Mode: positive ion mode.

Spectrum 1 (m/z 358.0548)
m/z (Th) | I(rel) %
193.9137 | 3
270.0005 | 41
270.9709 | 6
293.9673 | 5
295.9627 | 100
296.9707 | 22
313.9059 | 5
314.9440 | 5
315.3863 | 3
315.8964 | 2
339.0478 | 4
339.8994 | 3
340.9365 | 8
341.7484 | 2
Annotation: Likely inorganic or metal-containing ion. Retention 199 s.

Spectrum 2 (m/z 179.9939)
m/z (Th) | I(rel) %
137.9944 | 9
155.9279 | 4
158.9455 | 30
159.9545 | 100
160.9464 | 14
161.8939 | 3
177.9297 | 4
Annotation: Likely inorganic or metal-containing ion. Retention 1142 s.

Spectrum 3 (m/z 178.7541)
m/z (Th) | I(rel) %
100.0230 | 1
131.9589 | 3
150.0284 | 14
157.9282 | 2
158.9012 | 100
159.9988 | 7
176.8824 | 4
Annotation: Likely inorganic or metal-containing ion. Retention 185 s.

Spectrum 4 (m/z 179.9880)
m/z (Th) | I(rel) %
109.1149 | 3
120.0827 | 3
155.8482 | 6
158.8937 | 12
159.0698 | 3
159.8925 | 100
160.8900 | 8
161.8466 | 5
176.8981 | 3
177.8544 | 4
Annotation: Likely inorganic or metal-containing ion. Retention 1132 s.

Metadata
Organism: Fungi
MS platform: amaZon X
Preparation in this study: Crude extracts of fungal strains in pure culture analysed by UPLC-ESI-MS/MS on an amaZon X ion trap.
This injection: method: UPLC-ESI-MS/MS, amaZon X; setting: root endosphere isolate; material: crude extract of pure fungal culture
Project: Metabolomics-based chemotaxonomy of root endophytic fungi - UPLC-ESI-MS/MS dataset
